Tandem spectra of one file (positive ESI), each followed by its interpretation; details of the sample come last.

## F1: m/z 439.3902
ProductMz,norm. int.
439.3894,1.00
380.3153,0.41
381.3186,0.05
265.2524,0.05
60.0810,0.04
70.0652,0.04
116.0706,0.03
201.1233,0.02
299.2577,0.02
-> Low-mass fragments fit 116.0706 C5H10NO2+, 70.0652 C4H8N+, 60.0810 C3H10N+. Formula candidates: C26H51N2O3+ 0.31. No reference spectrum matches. RT 12.1 min.

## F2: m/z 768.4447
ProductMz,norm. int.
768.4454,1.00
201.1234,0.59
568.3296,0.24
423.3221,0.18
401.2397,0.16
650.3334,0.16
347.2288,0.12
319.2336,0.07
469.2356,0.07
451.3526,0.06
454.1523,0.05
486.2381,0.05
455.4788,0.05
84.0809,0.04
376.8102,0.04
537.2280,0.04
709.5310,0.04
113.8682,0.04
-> Low-mass fragments fit 84.0809 C5H10N+. No formula scored well. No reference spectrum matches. RT 12.1 min.

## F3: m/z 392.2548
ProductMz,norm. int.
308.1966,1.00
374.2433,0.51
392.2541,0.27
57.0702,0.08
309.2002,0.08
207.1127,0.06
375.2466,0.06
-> C21H34N3O4+; most likely C21H33N3O4 as [M+H]+. No structure assigned. RT 12.3 min.
Assigned peaks: 392.2541 C21H34N3O4+ (precursor) | 374.2433 C21H32N3O3+ | 308.1966 C16H26N3O3+ | 207.1127 C11H15N2O2+ | 57.0702 C4H9+
Chance of each structure for C21H33N3O4 [M+H]+: CC(C)(C)C(=O)Nc1cc(NC(=O)C(C)(C)C)c(O)c(NC(=O)C(C)(C)C)c1 (in silico) 0.19 | something else 0.81

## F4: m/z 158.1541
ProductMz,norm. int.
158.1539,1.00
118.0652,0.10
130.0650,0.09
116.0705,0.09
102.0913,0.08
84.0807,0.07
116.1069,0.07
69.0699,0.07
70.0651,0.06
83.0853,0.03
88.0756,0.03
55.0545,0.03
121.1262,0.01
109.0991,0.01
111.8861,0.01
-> C9H20NO+; most likely C9H19NO as [M+H]+. No structure assigned. RT 12.4 min.
Assigned peaks: 158.1539 C9H20NO+ (precursor) | 116.1069 C6H14NO+ | 102.0913 C5H12NO+ | 88.0756 C4H10NO+ | 84.0807 C5H10N+ | 83.0853 C6H11+ | 70.0651 C4H8N+ | 69.0699 C5H9+ | 55.0545 C4H7+
Chance of each structure for C9H19NO [M+H]+: 1-Hydroxy-2,2,6,6-tetramethylpiperidine, CC1(C)CCCC(C)(C)N1O 0.09 | N-nonan-3-ylidenehydroxylamine, CCCCCCC(CC)=NO 0.03 | something else 0.88

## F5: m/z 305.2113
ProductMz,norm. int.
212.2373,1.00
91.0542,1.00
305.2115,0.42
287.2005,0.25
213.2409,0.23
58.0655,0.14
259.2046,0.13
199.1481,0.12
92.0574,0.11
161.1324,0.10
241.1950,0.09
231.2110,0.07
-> C19H29O3+; most likely C19H28O3 as [M+H]+. No structure assigned. RT 13.2 min.

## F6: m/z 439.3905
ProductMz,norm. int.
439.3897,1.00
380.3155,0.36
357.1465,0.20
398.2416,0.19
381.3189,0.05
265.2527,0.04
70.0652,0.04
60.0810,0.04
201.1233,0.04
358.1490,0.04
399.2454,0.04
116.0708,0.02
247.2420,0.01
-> Low-mass fragments fit 116.0708 C5H10NO2+, 70.0652 C4H8N+, 60.0810 C3H10N+. No formula scored well. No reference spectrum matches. RT 13.4 min.

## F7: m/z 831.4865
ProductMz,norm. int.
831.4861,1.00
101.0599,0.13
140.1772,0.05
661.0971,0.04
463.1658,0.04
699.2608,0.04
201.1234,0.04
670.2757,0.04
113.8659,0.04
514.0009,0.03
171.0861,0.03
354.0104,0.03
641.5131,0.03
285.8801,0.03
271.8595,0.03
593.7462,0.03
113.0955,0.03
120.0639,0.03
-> Tentative composition C41H76KO14+. Another ion of the same compound would help confirm this. RT 13.4 min.

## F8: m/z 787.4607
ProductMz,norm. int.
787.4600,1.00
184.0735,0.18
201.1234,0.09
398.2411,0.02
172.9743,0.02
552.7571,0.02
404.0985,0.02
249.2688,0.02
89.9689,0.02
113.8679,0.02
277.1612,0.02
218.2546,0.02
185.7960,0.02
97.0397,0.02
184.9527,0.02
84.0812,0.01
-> Low-mass fragments fit 97.0397 C4H5N2O+, 84.0812 C5H10N+. No formula scored well. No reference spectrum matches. RT 13.4 min.

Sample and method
Organism: Micromonospora chokoriensis
Acquired on: Q Exactive
Study design: Micromonospora chokoriensis strains were grown on A1 agar and extracted to look for desferrioxamine and ferrioxamine siderophores.
Method: Q Exactive
Extract: Bligh and Dyer extraction, lower layer, methanol reconstituted
Medium: A1 agar
Project: Micromonospora DesFerrioxamines
Tags: Micromonospora, Desferrioxamine, Ferrioxamine
